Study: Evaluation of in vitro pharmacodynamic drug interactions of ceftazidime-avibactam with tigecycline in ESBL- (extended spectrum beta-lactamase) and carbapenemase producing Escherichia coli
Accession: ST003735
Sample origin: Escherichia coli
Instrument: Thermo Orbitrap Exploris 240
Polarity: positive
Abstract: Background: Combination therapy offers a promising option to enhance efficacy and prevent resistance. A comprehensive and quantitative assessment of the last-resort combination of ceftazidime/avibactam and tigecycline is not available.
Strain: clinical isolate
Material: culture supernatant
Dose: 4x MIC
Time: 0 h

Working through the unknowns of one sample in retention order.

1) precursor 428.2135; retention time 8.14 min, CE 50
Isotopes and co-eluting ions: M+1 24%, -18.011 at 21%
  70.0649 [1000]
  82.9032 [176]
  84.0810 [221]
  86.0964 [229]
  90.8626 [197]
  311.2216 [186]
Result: Small ions: 86.0964 C5H12N+, 84.0810 C5H10N+, 70.0649 C4H8N+.

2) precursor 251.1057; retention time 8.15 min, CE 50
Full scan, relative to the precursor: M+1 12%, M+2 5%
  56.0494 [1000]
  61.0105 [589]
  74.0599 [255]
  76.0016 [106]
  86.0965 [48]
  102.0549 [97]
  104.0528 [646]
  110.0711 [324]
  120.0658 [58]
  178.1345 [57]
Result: Main product ions: 104.0528 C4H10NS+, 74.0599 C3H8NO+, 61.0105 C2H5S+, 56.0494 C3H6N+. Likely Thr-Met, CSCCC(NC(=O)C(N)C(C)O)C(=O)O or a close isomer (C9H18N2O4S, [M+H]+). Likely class: Carboxylic acids and derivatives.
Possible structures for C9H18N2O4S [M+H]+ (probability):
Thr-Met, CSCCC(NC(=O)C(N)C(C)O)C(=O)O (0.73)
something else (0.27)

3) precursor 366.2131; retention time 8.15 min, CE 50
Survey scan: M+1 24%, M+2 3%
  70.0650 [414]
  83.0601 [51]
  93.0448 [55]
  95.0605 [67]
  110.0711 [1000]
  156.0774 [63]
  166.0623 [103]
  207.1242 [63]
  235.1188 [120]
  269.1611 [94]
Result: Assigned ions: 269.1611 C12H21N4O3+, 235.1188 C11H15N4O2+, 110.0711 C5H8N3+, 70.0650 C4H8N+. [M+H]+ of C17H27N5O4; a weak lead is CCC(C)C(NC(=O)C(Cc1cnc[nH]1)NC(=O)C1CCCN1)C(=O)O or something close to it.
Possible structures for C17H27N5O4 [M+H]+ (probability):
CC(C)CC(NC(=O)C(Cc1cnc[nH]1)NC(=O)C1CCCN1)C(=O)O (0.29)
CCC(C)C(NC(=O)C(Cc1cnc[nH]1)NC(=O)C1CCCN1)C(=O)O (0.14)
something else (0.57)

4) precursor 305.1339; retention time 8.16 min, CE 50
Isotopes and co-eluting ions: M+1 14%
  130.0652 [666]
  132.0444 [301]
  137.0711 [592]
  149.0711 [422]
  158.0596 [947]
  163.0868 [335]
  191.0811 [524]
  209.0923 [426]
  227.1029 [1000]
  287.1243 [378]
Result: Precursor loses H2O to 287.1243. Peaks explained: 227.1029 C10H15N2O4+, 158.0596 C10H8NO+, 137.0711 C7H9N2O+, 130.0652 C9H8N+. Likely Deoxyfructosazine, OCC(O)C(O)Cc1cnc(C(O)C(O)C(O)CO)cn1 or a close isomer (C12H20N2O7, [M+H]+).
Possible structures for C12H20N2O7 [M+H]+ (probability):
Deoxyfructosazine, OCC(O)C(O)Cc1cnc(C(O)C(O)C(O)CO)cn1 (0.30)
OCC(O)C(O)Cc1cncc(C(O)C(O)C(O)CO)n1 (0.11)
something else (0.59)

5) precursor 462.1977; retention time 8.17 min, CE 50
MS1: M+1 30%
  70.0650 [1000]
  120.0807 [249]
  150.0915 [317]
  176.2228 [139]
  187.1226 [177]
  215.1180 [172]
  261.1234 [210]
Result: Small ions: 150.0915 C9H12NO+, 120.0807 C8H10N+, 70.0650 C4H8N+.

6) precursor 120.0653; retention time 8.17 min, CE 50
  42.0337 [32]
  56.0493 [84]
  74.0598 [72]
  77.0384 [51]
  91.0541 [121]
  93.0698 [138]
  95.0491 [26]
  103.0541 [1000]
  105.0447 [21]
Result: Assigned ions: 74.0598 C3H8NO+, 56.0493 C3H6N+. The ion is C4H10NO3+. The spectrum may be mixed.

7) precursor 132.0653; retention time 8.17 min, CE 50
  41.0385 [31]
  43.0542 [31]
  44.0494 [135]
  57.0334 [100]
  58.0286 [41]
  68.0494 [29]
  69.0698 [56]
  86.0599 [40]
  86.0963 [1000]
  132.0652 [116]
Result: Fragment formulas: 57.0334 C3H5O+, 44.0494 C2H6N+. The ion is C5H10NO3+. Much of the strong signal is not assigned to this ion. The spectrum may be mixed.

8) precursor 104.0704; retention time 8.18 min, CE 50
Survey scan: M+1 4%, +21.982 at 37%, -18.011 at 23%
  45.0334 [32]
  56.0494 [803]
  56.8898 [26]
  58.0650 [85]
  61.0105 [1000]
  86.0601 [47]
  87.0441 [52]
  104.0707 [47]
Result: Main product ions: 87.0441 C4H7O2+, 86.0601 C4H8NO+, 58.0650 C3H8N+, 56.0494 C3H6N+. C4H10NO2+; most likely C4H9NO2 as [M+H]+. No structure assigned. Much of the strong signal is not assigned to this ion.

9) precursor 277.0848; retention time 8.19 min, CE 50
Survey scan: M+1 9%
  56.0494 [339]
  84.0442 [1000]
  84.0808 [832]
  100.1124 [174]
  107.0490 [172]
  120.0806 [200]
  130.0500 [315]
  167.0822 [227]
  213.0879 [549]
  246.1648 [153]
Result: Assigned ions: 130.0500 C5H8NO3+, 84.0808 C5H10N+, 84.0442 C4H6NO+, 56.0494 C3H6N+. C10H17N2O5S+; most likely C10H16N2O5S as [M+H]+. No structure assigned.

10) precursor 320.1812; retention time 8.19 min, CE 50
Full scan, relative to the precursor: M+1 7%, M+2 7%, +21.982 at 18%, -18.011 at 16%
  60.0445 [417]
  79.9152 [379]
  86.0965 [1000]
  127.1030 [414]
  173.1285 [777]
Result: Peaks explained: 173.1285 C8H17N2O2+, 86.0965 C5H12N+, 60.0445 C2H6NO+. C13H26N3O6+; most likely C13H25N3O6 as [M+H]+. No structure assigned.
Possible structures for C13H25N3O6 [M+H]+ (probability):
Ser-Ile-Thr, CCC(C)C(NC(=O)C(N)CO)C(=O)NC(C(=O)O)C(C)O (0.28)
Ser-Leu-Thr, CC(C)CC(NC(=O)C(N)CO)C(=O)NC(C(=O)O)C(C)O (0.08)
Leu-Ser-Thr, CC(C)CC(N)C(=O)NC(CO)C(=O)NC(C(=O)O)C(C)O (0.05)
something else (0.59)

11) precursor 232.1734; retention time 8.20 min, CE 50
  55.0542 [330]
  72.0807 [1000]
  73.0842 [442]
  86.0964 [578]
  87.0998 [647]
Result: [M+H]+ of C11H22N2O3; a weak lead is ValylIsoleucine, CCC(C)C(NC(=O)C(N)C(C)C)C(=O)O or something close to it. What was isolated is the M+1 isotope of that ion.

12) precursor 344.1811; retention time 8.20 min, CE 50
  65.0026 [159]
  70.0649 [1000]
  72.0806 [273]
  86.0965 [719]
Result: [M+H]+ of C15H25N3O6; a weak lead is Pro-Val-Glu, CC(C)C(NC(=O)C1CCCN1)C(=O)NC(CCC(=O)O)C(=O)O or something close to it. A better scan would help confirm this. The spectrum may be mixed.
Possible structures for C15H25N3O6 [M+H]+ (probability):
Pro-Val-Glu, CC(C)C(NC(=O)C1CCCN1)C(=O)NC(CCC(=O)O)C(=O)O (0.69)
something else (0.31)

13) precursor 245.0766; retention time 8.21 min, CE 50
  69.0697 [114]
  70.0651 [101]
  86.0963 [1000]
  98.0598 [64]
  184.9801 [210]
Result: The ion is C9H13N2O6+. A better scan would help confirm this.

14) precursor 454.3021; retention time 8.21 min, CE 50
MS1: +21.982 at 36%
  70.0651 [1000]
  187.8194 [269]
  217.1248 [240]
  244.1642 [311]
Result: The ion is C22H40N5O5+. A better scan would help confirm this.

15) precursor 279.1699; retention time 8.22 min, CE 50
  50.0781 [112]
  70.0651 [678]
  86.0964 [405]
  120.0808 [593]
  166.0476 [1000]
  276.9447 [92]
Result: Main product ions: 120.0808 C8H10N+, 86.0964 C5H12N+, 70.0651 C4H8N+. C15H23N2O3+; most likely C15H22N2O3 as [M+H]+. No structure assigned. The spectrum may be mixed.
Possible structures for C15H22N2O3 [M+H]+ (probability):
H-Leu-Phe-OH, CC(C)CC(N)C(=O)NC(Cc1ccccc1)C(=O)O (0.06)
H-Ile-Phe, CCC(C)C(N)C(=O)NC(Cc1ccccc1)C(=O)O (0.04)
something else (0.90)
